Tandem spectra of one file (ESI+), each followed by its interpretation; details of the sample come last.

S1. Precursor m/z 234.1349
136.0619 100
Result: Ion formula probably C11H16N5O+. Confidence 0.55. RT 41 s.
Annotated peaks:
136.0619: C5H6N5+

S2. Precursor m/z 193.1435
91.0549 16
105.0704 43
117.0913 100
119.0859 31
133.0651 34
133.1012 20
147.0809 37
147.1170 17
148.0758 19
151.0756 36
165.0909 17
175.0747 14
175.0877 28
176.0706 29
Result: Likely formula C9H20O4 ([M+H]+, ion C9H21O4+). RT 204 s.

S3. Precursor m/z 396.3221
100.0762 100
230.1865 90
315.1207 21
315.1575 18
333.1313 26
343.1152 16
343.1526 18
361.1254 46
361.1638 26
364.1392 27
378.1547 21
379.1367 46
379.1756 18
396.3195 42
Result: Small ions: 100.0762 C5H10NO+. RT 304 s.

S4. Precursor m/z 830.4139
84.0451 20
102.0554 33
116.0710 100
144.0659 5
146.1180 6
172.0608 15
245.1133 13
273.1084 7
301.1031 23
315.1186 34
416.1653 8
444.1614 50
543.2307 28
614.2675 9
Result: Small ions: 146.1180 C7H16NO2+, 144.0659 C6H10NO3+, 116.0710 C5H10NO2+, 102.0554 C4H8NO2+, 84.0451 C4H6NO+. RT 423 s.

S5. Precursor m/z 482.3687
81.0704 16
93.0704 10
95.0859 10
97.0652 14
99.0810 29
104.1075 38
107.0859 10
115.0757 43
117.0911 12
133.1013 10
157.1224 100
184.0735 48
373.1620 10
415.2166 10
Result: Small ions: 157.1224 C9H17O2+, 133.1013 C10H13+, 117.0911 C6H13O2+, 115.0757 C6H11O2+, 107.0859 C8H11+, 104.1075 C5H14NO+, 99.0810 C6H11O+, 97.0652 C6H9O+, 95.0859 C7H11+, 93.0704 C7H9+, 81.0704 C6H9+. RT 581 s.

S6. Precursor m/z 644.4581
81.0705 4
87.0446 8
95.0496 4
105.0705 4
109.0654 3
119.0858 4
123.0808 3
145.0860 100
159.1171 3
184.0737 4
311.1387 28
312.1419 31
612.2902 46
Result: Ion formula probably C31H66NO12+. The call may need more than this one scan. Confidence 0.60. RT 598 s.
Annotated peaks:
87.0446: C4H7O2+
95.0496: C6H7O+
145.0860: C7H13O3+

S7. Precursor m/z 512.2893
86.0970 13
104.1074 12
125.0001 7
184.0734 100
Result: Small ions: 104.1074 C5H14NO+, 86.0970 C5H12N+. RT 615 s.

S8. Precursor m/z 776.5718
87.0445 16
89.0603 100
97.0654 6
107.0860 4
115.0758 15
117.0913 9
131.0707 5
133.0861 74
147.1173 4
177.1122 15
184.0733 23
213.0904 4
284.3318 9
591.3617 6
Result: Ion formula probably C38H82NO14+. Confidence 0.50. RT 630 s.
Annotated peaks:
87.0445: C4H7O2+
89.0603: C4H9O2+
97.0654: C6H9O+
107.0860: C8H11+
115.0758: C6H11O2+
117.0913: C6H13O2+
131.0707: C6H11O3+
133.0861: C6H13O3+
147.1173: C11H15+
177.1122: C8H17O4+
184.0733: C9H12O4+•
284.3318: C19H42N+
591.3617: C26H55O14+
Chance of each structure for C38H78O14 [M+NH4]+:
CCCCCCCCCCCCOCCOCCOCCOCCOCCOCCOCCOCCOCCOCCOCCOCCOCCO, p=42%
something else, p=58%

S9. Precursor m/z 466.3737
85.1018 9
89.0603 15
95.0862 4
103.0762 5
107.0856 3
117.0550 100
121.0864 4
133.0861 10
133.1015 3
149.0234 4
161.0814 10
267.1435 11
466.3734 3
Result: [M+NH4]+ of C24H48O7; a weak lead is CCCCCCCCCCCCCOCCOCCOCCOCCOCC(=O)OC or something close to it. Confidence 0.61. RT 677 s.
Annotated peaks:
85.1018: C6H13+
103.0762: C5H11O2+
117.0550: C5H9O3+
161.0814: C7H13O4+
466.3734: C24H52NO7+ (precursor)
Chance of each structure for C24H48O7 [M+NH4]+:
CCCCCCCCCCCCCOCCOCCOCCOCCOCC(=O)OC, p=61%
something else, p=39%

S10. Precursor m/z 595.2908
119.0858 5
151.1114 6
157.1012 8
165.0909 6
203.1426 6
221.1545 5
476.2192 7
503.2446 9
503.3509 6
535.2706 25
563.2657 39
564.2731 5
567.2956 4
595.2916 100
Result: Candidate ion formulas, none certain: C35H39N4O5+ 0.10. Losses from the precursor: CH4O to 563.2657, C2H4O2 to 535.2706. Small ions: 157.1012 C12H13+, 119.0858 C9H11+. RT 712 s.

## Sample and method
Source given for the study: environmental samples
MS platform: Q Exactive
Preparation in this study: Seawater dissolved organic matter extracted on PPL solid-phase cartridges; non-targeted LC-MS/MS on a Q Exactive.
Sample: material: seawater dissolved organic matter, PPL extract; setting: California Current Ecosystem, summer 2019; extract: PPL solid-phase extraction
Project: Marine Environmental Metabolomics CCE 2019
